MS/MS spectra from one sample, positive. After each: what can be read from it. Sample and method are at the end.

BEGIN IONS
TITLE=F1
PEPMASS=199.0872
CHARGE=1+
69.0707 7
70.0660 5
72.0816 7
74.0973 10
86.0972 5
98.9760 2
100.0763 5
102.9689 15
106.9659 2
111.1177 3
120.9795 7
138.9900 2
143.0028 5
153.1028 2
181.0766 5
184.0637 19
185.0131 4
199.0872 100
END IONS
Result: C12H11N2O+; most likely C12H10N2O as [M+H]+. No structure assigned. RT 482 s.

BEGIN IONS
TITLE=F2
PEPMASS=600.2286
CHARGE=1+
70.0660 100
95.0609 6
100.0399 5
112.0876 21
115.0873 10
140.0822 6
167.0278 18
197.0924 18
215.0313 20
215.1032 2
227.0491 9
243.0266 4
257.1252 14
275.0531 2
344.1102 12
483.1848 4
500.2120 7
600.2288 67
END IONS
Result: By mass alone: 140.0822 C6H10N3O+, 115.0873 C5H11N2O+, 112.0876 C5H10N3+, 95.0609 C5H7N2+. RT 489 s.

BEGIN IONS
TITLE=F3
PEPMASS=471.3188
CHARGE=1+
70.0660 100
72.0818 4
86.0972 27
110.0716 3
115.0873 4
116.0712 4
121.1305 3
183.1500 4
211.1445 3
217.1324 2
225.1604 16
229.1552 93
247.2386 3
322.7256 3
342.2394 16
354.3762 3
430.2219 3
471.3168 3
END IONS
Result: Ion formula probably C23H43N4O6+. RT 495 s.
Peaks: 70.0660 C4H8N+ | 86.0972 C5H12N+ | 225.1604 C12H21N2O2+ | 229.1552 C11H21N2O3+ | 342.2394 C17H32N3O4+ | 471.3168 C23H43N4O6+ (precursor)

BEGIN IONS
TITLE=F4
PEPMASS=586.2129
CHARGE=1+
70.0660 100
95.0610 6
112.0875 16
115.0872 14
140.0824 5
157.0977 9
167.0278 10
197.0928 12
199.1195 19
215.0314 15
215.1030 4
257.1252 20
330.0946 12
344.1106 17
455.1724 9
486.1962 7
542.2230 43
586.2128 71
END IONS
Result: Mass differences fit CO2 to 542.2230. By mass alone: 157.0977 C7H13N2O2+, 115.0872 C5H11N2O+, 112.0875 C5H10N3+, 95.0610 C5H7N2+. RT 496 s.

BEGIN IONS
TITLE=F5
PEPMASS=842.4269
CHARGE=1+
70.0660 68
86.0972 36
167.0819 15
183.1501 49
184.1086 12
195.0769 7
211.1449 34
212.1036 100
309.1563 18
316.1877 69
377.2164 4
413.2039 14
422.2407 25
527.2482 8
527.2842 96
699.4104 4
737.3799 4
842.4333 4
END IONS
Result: Ion formula probably C36H60N9O14+. RT 497 s.
Peaks: 70.0660 C4H8N+ | 86.0972 C5H12N+ | 167.0819 C8H11N2O2+ | 183.1501 C10H19N2O+ | 184.1086 C8H14N3O2+ | 195.0769 C9H11N2O3+ | 211.1449 C11H19N2O2+ | 212.1036 C9H14N3O3+ | 316.1877 C14H26N3O5+ | 842.4333 C36H60N9O14+ (precursor)

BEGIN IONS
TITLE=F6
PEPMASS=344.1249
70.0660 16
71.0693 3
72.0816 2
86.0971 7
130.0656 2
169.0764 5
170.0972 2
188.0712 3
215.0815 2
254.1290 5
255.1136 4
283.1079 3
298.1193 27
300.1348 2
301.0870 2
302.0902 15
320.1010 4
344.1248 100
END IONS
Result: Ion formula probably C17H18N3O5+. RT 498 s.
Peaks: 70.0660 C4H8N+ | 72.0816 C4H10N+ | 86.0971 C5H12N+ | 130.0656 C9H8N+ | 169.0764 C11H9N2+ | 170.0972 C12H12N+ | 188.0712 C11H10NO2+ | 215.0815 C12H11N2O2+ | 254.1290 C15H16N3O+ | 255.1136 C15H15N2O2+ | 283.1079 C16H15N2O3+ | 298.1193 C16H16N3O3+ | 300.1348 C16H18N3O3+ | 302.0902 C15H14N2O5+• | 344.1248 C17H18N3O5+ (precursor)

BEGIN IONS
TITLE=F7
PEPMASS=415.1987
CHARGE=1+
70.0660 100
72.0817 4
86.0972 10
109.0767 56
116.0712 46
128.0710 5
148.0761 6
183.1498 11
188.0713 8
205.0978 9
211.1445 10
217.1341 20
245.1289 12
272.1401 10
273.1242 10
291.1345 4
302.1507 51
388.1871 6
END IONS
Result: C21H27N4O5+; most likely C21H26N4O5 as [M+H]+. No structure assigned. RT 500 s.
Peaks: 70.0660 C4H8N+ | 72.0817 C4H10N+ | 86.0972 C5H12N+ | 109.0767 C6H9N2+ | 116.0712 C5H10NO2+ | 128.0710 C6H10NO2+ | 148.0761 C9H10NO+ | 183.1498 C10H19N2O+ | 188.0713 C11H10NO2+ | 205.0978 C11H13N2O2+ | 211.1445 C11H19N2O2+ | 217.1341 C13H17N2O+ | 245.1289 C14H17N2O2+ | 272.1401 C15H18N3O2+ | 273.1242 C15H17N2O3+ | 291.1345 C15H19N2O4+ | 302.1507 C16H20N3O3+ | 388.1871 C20H26N3O5+

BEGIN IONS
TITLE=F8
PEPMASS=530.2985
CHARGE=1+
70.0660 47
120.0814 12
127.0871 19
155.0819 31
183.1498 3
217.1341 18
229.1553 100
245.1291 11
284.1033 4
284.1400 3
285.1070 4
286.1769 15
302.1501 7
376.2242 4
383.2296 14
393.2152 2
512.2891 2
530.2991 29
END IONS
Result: Tentatively CCC(C)C(NC(=O)C1CCCN1C(=O)CNC(=O)C1CCCN1C(=O)C(N)Cc1ccccc1)C(=O)O or a related isomer (C27H39N5O6, [M+H]+). RT 502 s.
Chance of each structure for C27H39N5O6 [M+H]+: CCC(C)C(NC(=O)C1CCCN1C(=O)CNC(=O)C1CCCN1C(=O)C(N)Cc1ccccc1)C(=O)O: 0.26 | CC(C)CC(NC(=O)C1CCCN1C(=O)CNC(=O)C1CCCN1C(=O)C(N)Cc1ccccc1)C(=O)O (in silico): 0.04 | other: 0.70
Peaks: 70.0660 C4H8N+ | 120.0814 C8H10N+ | 127.0871 C6H11N2O+ | 155.0819 C7H11N2O2+ | 217.1341 C13H17N2O+ | 229.1553 C11H21N2O3+ | 245.1291 C14H17N2O2+ | 286.1769 C13H24N3O4+ | 302.1501 C16H20N3O3+ | 383.2296 C18H31N4O5+ | 530.2991 C27H40N5O6+ (precursor)

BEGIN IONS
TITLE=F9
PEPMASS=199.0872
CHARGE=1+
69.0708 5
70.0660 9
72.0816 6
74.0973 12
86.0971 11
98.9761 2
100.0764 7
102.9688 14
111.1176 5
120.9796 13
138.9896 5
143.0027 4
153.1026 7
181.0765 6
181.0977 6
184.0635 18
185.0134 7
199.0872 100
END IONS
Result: C12H11N2O+; most likely C12H10N2O as [M+H]+. No structure assigned. RT 507 s.

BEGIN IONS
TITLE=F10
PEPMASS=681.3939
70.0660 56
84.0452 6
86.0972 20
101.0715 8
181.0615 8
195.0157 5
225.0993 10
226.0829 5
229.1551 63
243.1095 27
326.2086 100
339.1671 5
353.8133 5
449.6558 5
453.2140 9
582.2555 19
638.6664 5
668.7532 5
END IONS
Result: By mass alone: 101.0715 C4H9N2O+, 86.0972 C5H12N+, 84.0452 C4H6NO+. RT 509 s.

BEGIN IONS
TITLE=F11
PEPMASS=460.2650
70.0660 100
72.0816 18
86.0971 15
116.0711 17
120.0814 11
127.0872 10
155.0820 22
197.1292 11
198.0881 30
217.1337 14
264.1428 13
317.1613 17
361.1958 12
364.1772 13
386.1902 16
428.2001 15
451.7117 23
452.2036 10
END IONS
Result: By mass alone: 155.0820 C7H11N2O2+, 127.0872 C6H11N2O+, 120.0814 C8H10N+, 116.0711 C5H10NO2+, 86.0971 C5H12N+. RT 510 s.

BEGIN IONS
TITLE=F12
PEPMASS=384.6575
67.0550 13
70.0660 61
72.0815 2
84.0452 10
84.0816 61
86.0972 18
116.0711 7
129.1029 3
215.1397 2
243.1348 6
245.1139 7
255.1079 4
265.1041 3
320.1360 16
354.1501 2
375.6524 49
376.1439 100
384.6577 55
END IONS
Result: By mass alone: 116.0711 C5H10NO2+, 86.0972 C5H12N+, 84.0816 C5H10N+, 84.0452 C4H6NO+. RT 512 s.

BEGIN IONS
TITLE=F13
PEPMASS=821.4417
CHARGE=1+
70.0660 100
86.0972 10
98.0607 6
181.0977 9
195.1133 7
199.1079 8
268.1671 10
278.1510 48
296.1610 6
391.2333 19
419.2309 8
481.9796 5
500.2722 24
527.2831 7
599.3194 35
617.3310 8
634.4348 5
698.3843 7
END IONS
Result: Ion formula probably C38H61N8O12+. RT 513 s.
Peaks: 70.0660 C4H8N+ | 86.0972 C5H12N+ | 98.0607 C5H8NO+ | 181.0977 C9H13N2O2+ | 195.1133 C10H15N2O2+ | 199.1079 C9H15N2O3+ | 268.1671 C13H22N3O3+ | 278.1510 C14H20N3O3+ | 296.1610 C14H22N3O4+ | 391.2333 C19H35O8+

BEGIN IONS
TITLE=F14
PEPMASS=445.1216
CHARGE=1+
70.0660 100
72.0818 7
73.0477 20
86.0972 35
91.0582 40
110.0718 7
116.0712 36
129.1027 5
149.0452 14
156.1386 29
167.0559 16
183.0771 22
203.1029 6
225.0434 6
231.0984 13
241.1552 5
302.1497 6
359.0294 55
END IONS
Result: By mass alone: 156.1386 C9H18NO+, 149.0452 C5H9O5+, 129.1027 C6H13N2O+, 116.0712 C5H10NO2+, 110.0718 C5H8N3+, 86.0972 C5H12N+. RT 515 s.

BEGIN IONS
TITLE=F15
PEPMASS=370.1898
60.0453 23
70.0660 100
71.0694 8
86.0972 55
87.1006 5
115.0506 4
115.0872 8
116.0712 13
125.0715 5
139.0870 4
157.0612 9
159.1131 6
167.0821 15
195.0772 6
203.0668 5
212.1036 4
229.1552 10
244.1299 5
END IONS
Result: By mass alone: 167.0821 C8H11N2O2+, 159.1131 C7H15N2O2+, 157.0612 C6H9N2O3+, 116.0712 C5H10NO2+, 115.0872 C5H11N2O+, 86.0972 C5H12N+. RT 519 s.

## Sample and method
Source: Pseudomonas fluorescens
Mass spectrometer: Q Exactive
Preparation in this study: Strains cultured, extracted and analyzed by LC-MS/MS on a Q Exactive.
Study design: Soil bacterial isolates from a citizen-science antibiotic discovery project were grown and extracted for LC-MS/MS. The dataset was used to mine non-ribosomal peptides by matching spectra to genomes. Runs are one per strain plus blanks or controls, with no treatment groups.
Sample: strain: PgKB31
Study: Tiny Earth JGI strains Batch 1
